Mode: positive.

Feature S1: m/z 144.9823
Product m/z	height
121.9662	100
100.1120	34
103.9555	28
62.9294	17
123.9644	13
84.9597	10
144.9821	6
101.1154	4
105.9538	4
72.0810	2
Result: Likely inorganic or metal-containing ion. (p = 0.80). RT 5.0 min.

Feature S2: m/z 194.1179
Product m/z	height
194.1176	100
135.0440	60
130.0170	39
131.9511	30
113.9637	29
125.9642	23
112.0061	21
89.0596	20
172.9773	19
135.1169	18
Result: Best ion formula, uncertain: C11H16NO2+. A better scan would help confirm this. Much of the strong signal is not assigned to this ion. RT 4.9 min.

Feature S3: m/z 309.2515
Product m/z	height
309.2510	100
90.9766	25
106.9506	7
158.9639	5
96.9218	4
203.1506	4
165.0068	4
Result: Best ion formula, uncertain: C16H34N2NaO2+. Another ion of the same compound would help confirm this. RT 5.0 min.

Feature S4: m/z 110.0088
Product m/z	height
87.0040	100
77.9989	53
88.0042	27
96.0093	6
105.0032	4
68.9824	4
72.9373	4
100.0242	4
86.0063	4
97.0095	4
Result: Likely magnesium adduct ion: MgC3H4NO2+. (p = 0.94). RT 4.9 min.

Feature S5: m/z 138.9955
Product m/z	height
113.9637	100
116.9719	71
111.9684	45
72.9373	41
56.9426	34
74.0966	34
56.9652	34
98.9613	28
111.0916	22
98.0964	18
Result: Likely inorganic or metal-containing ion. (p = 0.80). RT 4.9 min.

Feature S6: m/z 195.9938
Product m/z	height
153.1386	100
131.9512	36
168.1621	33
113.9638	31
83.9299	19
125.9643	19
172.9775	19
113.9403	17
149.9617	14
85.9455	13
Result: Likely inorganic or metal-containing ion. (p = 0.80). RT 4.9 min.

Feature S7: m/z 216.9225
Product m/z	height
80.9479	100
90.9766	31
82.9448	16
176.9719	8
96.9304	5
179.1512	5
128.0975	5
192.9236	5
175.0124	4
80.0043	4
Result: Likely salt cluster ion: C2O2ClF3Na3+. (p = 0.97). RT 5.0 min.

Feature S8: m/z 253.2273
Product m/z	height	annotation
253.2272	100	C15H29N2O+ precursor
73.0398	15	C2H5N2O+
109.1012	11	C8H13+
193.1952	7	C14H25+ (loss of CH4N2O)
95.0855	7	C7H11+
183.1493	3	C10H19N2O+ (loss of C5H10)
69.0701	3	C5H9+
121.1011	3	C9H13+
123.1169	3	C9H15+
81.0699	3	C6H9+
Result: Best ion formula, uncertain: C15H29N2O+. (p = 0.80). RT 4.9 min.

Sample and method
Sample origin: Mus sp.
Instrument: Q Exactive
Material: small intestine lumen contents
Data set: Mice GI lumen contents
